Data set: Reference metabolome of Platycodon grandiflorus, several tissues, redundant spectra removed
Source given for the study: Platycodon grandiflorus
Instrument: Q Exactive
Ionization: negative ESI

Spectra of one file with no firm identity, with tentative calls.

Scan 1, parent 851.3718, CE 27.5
+++ above 33% of base peak: 59.0139 [C2H3O2-] 101.0246 [C4H5O3-] 73.0296 [C3H5O2-]
++ 8-33%: 71.0139 [C3H3O2-] 113.0247 [C5H5O3-] 161.0457 [C6H9O5-] 89.0246 [C3H5O3-] 83.0141 [C4H3O2-] 149.0456 [C5H9O5-]
+ below 8%: 137.0975 [C9H13O-]
Identity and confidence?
Best ion formula, uncertain: C42H59O18-.

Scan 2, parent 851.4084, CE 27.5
+++ above 33% of base peak: 851.4078 [C43H63O17- (precursor)] 439.2852 [C28H39O4-]
++ 8-33%: 59.0139 [C2H3O2-] 425.3058 [C28H41O3-] 440.2917 71.0139 [C3H3O2-]
+ below 8%: 443.3185 [C28H43O4-] 487.3099 87.0088 [C3H3O3-] 85.0297 [C4H5O2-]
What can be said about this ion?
Best ion formula, uncertain: C43H63O17-.

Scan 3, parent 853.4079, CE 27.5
+++ above 33% of base peak: 399.2390 [C21H35O7-] 71.0139 [C3H3O2-] 459.2612 [C23H39O9-] 113.0245 [C5H5O3-]
++ 8-33%: 101.0249 [C4H5O3-] 85.0297 [C4H5O2-] 161.0460 [C6H9O5-] 73.0296 [C3H5O2-] 417.2508 [C21H37O8-] 285.0410 [C15H9O6-]
What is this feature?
Best ion formula, uncertain: C39H65O20-.

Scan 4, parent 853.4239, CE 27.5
+++ above 33% of base peak: 163.0614 [C6H11O5-] 471.3117 [C29H43O5-] 85.0296 [C4H5O2-] 423.2910 [C28H39O3-] 113.0247 [C5H5O3-] 247.0825 [C10H15O7-] 131.0352 [C5H7O4-] 441.3013 [C28H41O4-] 71.0139 [C3H3O2-]
++ 8-33%: 103.0403 [C4H7O3-]
Which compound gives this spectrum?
Best ion formula, uncertain: C43H65O17-.

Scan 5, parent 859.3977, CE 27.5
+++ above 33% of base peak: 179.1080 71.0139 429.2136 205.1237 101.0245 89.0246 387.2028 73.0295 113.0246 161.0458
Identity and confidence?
Small ions: 161.0458 C6H9O5-, 113.0246 C5H5O3-, 101.0245 C4H5O3-, 89.0246 C3H5O3-, 73.0295 C3H5O2-, 71.0139 C3H3O2-. Commonly read as 161.0458 (hexose fragment), 113.0246 (hexuronic acid or hexose fragment), 89.0246 (lactate), though other structures fit.

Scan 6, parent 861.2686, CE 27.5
+++ above 33% of base peak: 337.0779 [C12H17O11-]
++ 8-33%: 277.0563 [C10H13O9-] 174.0171 [C6H6O6-•] 113.9960
+ below 8%: 338.0816 115.0041 [C4H3O4-] 113.0246 [C5H5O3-] 71.0139 [C3H3O2-] 85.0297 [C4H5O2-] 99.0089
Annotation?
Best ion formula, uncertain: C37H49O23-.

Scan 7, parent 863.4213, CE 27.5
+++ above 33% of base peak: 827.4444 [C42H67O16- loss of HCl]
++ 8-33%: 828.4463 71.0140 [C3H3O2-] 101.0246 [C4H5O3-] 89.0247 [C3H5O3-]
+ below 8%: 85.0295 [C4H5O2-] 113.0244 [C5H5O3-] 83.0140 119.0353 195.0668
Best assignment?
Best ion formula, uncertain: C42H68ClO16-.
Possible structures for C42H68O16 [M+Cl]- (probability): 16% Platycogenin A, CC1(C)CC2C3=CCC4C5(C)CC(O)C(OC6OC(CO)C(O)C(O)C6O)C(C)(C)C5CCC4(C)C3(C)CC(OC3OC(CO)C(O)C(O)C3O)C2(C(=O)O)CC1O; 3% CC1(C)CCC2(C(=O)O)C(O)CC3(C)C(=CCC4C5(C)CC(O)C(OC6OC(CO)C(OC7OC(CO)C(O)C(O)C7O)C(O)C6O)C(C)(CO)C5CCC43C)C2C1; 81% something else

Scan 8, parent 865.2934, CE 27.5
+++ above 33% of base peak: 223.0613 [C11H11O5-] 207.0665 [C11H11O4-] 192.0429 [C10H8O4-•] 153.0559 [C8H9O3-] 176.0117 208.0380 [C10H8O5-•] 640.2181 [C33H36O13-•] 138.0325 [C7H6O3-•] 191.0352 [C10H7O4-] 193.0144 [C9H5O5-]
Best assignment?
Best ion formula, uncertain: C44H49O18-.

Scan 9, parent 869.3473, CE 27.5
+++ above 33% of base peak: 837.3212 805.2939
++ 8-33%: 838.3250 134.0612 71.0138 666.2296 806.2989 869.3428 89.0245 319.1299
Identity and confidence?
Mass differences fit CH4O to 837.3212. Small ions: 89.0245 C3H5O3-, 71.0138 C3H3O2-.

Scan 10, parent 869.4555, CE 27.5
+++ above 33% of base peak: 519.3334 [C30H47O7-] 501.3228 [C30H45O6-] 561.3439 [C32H49O8-] 101.0246 [C4H5O3-] 163.0614 [C6H11O5-] 71.0139 [C3H3O2-] 707.4018 [C38H59O12-]
++ 8-33%: 73.0295 [C3H5O2-] 87.0089 [C3H3O3-] 205.0719 [C8H13O6-]
Best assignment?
C44H69O17-; most likely C44H70O17 as [M-H]-. No structure assigned.

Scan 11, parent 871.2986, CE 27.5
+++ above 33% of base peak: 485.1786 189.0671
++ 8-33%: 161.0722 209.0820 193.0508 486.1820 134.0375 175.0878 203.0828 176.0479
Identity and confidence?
Not annotated.

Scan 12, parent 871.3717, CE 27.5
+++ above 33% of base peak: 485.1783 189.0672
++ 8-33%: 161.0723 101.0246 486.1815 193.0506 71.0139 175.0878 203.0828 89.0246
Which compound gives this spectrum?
Small ions: 101.0246 C4H5O3-, 89.0246 C3H5O3-, 71.0139 C3H3O2-.

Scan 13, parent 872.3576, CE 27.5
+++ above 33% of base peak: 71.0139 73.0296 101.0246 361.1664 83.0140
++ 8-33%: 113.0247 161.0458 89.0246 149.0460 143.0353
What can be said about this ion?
Small ions: 161.0458 C6H9O5-, 149.0460 C5H9O5-, 143.0353 C6H7O4-, 113.0247 C5H5O3-, 101.0246 C4H5O3-, 89.0246 C3H5O3-, 83.0140 C4H3O2-, 73.0296 C3H5O2-, 71.0139 C3H3O2-. Commonly read as 161.0458 (hexose fragment), 113.0247 (hexuronic acid or hexose fragment), 89.0246 (lactate), though other structures fit.

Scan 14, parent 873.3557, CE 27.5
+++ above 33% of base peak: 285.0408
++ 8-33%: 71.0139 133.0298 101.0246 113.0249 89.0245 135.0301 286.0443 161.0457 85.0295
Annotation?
Small ions: 161.0457 C6H9O5-, 113.0249 C5H5O3-, 101.0246 C4H5O3-, 89.0245 C3H5O3-, 85.0295 C4H5O2-, 71.0139 C3H3O2-.

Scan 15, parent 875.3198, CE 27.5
+++ above 33% of base peak: 351.1299 [C14H23O10-] 101.0609 [C5H9O2-]
++ 8-33%: 113.0246 [C5H5O3-] 85.0296 [C4H5O2-] 249.0618 [C9H13O8-] 75.0088 [C2H3O3-] 352.1332
+ below 8%: 71.0139 [C3H3O2-] 99.0090 [C4H3O3-] 95.0140
Annotation?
Best ion formula, uncertain: C39H55O22-.

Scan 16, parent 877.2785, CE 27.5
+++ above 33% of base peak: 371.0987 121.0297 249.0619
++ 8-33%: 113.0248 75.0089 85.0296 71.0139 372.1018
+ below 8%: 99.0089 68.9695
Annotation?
Small ions: 113.0248 C5H5O3-, 99.0089 C4H3O3-, 85.0296 C4H5O2-, 75.0089 C2H3O3-, 71.0139 C3H3O2-.

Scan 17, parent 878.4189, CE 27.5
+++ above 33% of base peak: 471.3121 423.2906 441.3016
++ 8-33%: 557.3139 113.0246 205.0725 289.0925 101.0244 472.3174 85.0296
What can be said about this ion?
Small ions: 113.0246 C5H5O3-, 101.0244 C4H5O3-, 85.0296 C4H5O2-. Commonly read as 113.0246 (hexuronic acid or hexose fragment), though other structures fit.

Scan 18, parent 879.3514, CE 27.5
+++ above 33% of base peak: 761.3245 [C35H53O18-] 879.3491 [C39H59O22- (precursor)] 227.1293 [C12H19O4-] 71.0139 [C3H3O2-] 89.0245 [C3H5O3-]
++ 8-33%: 762.3293 134.0376 [C8H6O2-•] 101.0246 [C4H5O3-] 149.0609 [C9H9O2-] 75.0089 [C2H3O3-]
Which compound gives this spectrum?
Best ion formula, uncertain: C39H59O22-.

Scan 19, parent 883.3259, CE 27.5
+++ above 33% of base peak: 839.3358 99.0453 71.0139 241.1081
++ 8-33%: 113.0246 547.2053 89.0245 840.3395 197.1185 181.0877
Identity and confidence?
Mass differences fit CO2 to 839.3358. Small ions: 113.0246 C5H5O3-, 99.0453 C5H7O2-, 89.0245 C3H5O3-, 71.0139 C3H3O2-. Commonly read as 113.0246 (hexuronic acid or hexose fragment), 89.0245 (lactate), though other structures fit.

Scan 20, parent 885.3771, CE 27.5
+++ above 33% of base peak: 73.0295 [C3H5O2-] 101.0245 [C4H5O3-] 71.0139 [C3H3O2-] 83.0139 [C4H3O2-]
++ 8-33%: 161.0457 [C6H9O5-] 113.0247 [C5H5O3-] 149.0457 [C5H9O5-] 89.0245 [C3H5O3-] 143.0354 [C6H7O4-] 119.0351 [C4H7O4-]
What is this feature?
Best ion formula, uncertain: C42H61O20-.

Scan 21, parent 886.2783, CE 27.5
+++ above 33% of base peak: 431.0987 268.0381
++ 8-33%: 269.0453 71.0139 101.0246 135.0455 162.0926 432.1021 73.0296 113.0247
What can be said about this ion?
Small ions: 113.0247 C5H5O3-, 101.0246 C4H5O3-, 73.0296 C3H5O2-, 71.0139 C3H3O2-.

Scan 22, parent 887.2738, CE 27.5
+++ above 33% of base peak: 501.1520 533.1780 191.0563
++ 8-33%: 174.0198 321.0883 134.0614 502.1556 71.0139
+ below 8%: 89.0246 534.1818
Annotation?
Small ions: 89.0246 C3H5O3-, 71.0139 C3H3O2-.

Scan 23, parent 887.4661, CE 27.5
+++ above 33% of base peak: 561.3437 [C32H49O8-] 519.3329 [C30H47O7-] 501.3225 [C30H45O6-] 163.0614 [C6H11O5-]
++ 8-33%: 71.0139 [C3H3O2-] 101.0245 [C4H5O3-] 89.0245 [C3H5O3-] 707.4036 [C38H59O12-] 85.0296 [C4H5O2-] 520.3363
Which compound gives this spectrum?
Best ion formula, uncertain: C44H71O18-.

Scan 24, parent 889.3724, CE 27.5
+++ above 33% of base peak: 641.3182 [C32H49O13-]
++ 8-33%: 642.3207 71.0139 [C3H3O2-] 479.2664 [C26H39O8-] 61.9883
+ below 8%: 101.0245 [C4H5O3-] 85.0295 [C4H5O2-] 317.2119 89.0248 463.5403
Best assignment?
Tentatively C=C1CC23CCC4C(C)(C(=O)OC5OC(COC(=O)CC(=O)O)C(O)C(O)C5O)CCCC4(C)C2CCC1(OC1OC(CO)C(O)C(O)C1OC1OC(CO)C(O)C(O)C1O)C3 or a related isomer (C41H62O21, [M-H]-). Likely class: Prenol lipids.
Possible structures for C41H62O21 [M-H]- (probability): 58% C=C1CC23CCC4C(C)(C(=O)OC5OC(COC(=O)CC(=O)O)C(O)C(O)C5O)CCCC4(C)C2CCC1(OC1OC(CO)C(O)C(O)C1OC1OC(CO)C(O)C(O)C1O)C3; 8% C=C1CC23CCC4C(C)(C(=O)OC5OC(CO)C(O)C(O)C5O)CCCC4(C)C2CCC1(OC1OC(CO)C(O)C(O)C1OC1OC(COC(=O)CC(=O)O)C(O)C(O)C1O)C3; 34% something else

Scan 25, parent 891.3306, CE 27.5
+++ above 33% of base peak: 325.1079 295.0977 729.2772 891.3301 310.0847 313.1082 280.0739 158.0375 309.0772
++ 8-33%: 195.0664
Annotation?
Mass differences fit C6H10O5 to 729.2772.

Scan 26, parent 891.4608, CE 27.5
+++ above 33% of base peak: 73.0296 [C3H5O2-] 101.0246 [C4H5O3-] 71.0139 [C3H3O2-] 161.0459 [C6H9O5-]
++ 8-33%: 113.0247 [C5H5O3-] 83.0140 [C4H3O2-] 433.2445 [C21H37O9-] 89.0246 [C3H5O3-] 149.0457 [C5H9O5-] 85.0296 [C4H5O2-]
Identity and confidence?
Best ion formula, uncertain: C43H71O19-.

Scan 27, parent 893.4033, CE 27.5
+++ above 33% of base peak: 447.2238 [C21H35O10-] 73.0295 [C3H5O2-] 101.0245 [C4H5O3-] 71.0139 [C3H3O2-]
++ 8-33%: 113.0246 [C5H5O3-] 161.0458 [C6H9O5-] 83.0139 [C4H3O2-] 89.0245 [C3H5O3-] 149.0455 [C5H9O5-] 448.2272
Annotation?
Best ion formula, uncertain: C41H65O21-.

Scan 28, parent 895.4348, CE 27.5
+++ above 33% of base peak: 471.3123 [C29H43O5-] 423.2912 [C28H39O3-] 441.3019 [C28H41O4-]
++ 8-33%: 113.0247 [C5H5O3-] 557.3134 [C32H45O8-] 289.0935 [C12H17O8-] 205.0720 [C8H13O6-] 85.0296 [C4H5O2-] 472.3157 424.2943
What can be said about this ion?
Best ion formula, uncertain: C45H67O18-.

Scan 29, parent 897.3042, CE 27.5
+++ above 33% of base peak: 371.0986 [C16H19O10-] 121.0297 [C7H5O2-] 249.0618 [C9H13O8-]
++ 8-33%: 113.0247 [C5H5O3-] 85.0296 [C4H5O2-] 75.0088 [C2H3O3-] 71.0139 [C3H3O2-] 372.1023
+ below 8%: 99.0089 [C4H3O3-] 231.0514 [C9H11O7-]
Which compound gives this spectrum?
Best ion formula, uncertain: C41H53O22-.

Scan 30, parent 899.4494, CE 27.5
+++ above 33% of base peak: 71.0139 [C3H3O2-] 795.4384 [C38H67O17-] 813.4498 [C38H69O18- loss of C3H2O3] 113.0247 [C5H5O3-] 85.0296 [C4H5O2-] 101.0246 [C4H5O3-] 855.4639 [C40H71O19- loss of CO2] 89.0245 [C3H5O3-]
++ 8-33%: 814.4520 796.4416
Identity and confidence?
C41H71O21-; most likely C41H72O21 as [M-H]-. No structure assigned.

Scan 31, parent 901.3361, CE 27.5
+++ above 33% of base peak: 99.0453 [C5H7O2-] 677.2820 [C34H45O14-]
++ 8-33%: 385.1507 [C18H25O9-] 241.1083 [C12H17O5-] 678.2874 181.0873 [C10H13O3-] 223.0977 [C12H15O4-] 163.0769 [C10H11O2-] 83.0139 [C4H3O2-] 325.1298 [C16H21O7-]
Best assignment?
Best ion formula, uncertain: C41H57O22-.

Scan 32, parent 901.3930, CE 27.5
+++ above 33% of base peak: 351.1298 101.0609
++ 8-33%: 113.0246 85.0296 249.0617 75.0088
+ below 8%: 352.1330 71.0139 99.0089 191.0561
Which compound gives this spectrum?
Small ions: 113.0246 C5H5O3-, 101.0609 C5H9O2-, 99.0089 C4H3O3-, 85.0296 C4H5O2-, 75.0088 C2H3O3-, 71.0139 C3H3O2-.

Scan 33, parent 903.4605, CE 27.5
+++ above 33% of base peak: 163.0614 [C6H11O5-] 247.0825 [C10H15O7-] 101.0246 [C4H5O3-]
++ 8-33%: 71.0139 [C3H3O2-] 89.0246 [C3H5O3-] 103.0403 [C4H7O3-] 119.0351 [C4H7O4-] 85.0296 [C4H5O2-] 73.0295 [C3H5O2-] 205.0719 [C8H13O6-]
Best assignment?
Best ion formula, uncertain: C44H71O19-.

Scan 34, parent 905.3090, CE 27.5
+++ above 33% of base peak: 431.0988 [C21H19O10-] 268.0381 [C15H8O5-•] 269.0450
++ 8-33%: 387.2031 [C19H31O8-] 71.0139 [C3H3O2-] 429.2139 [C21H33O9-] 101.0244 [C4H5O3-] 432.1015 285.0399 113.0246 [C5H5O3-]
What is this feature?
C43H53O21-; most likely C43H54O21 as [M-H]-. No structure assigned.
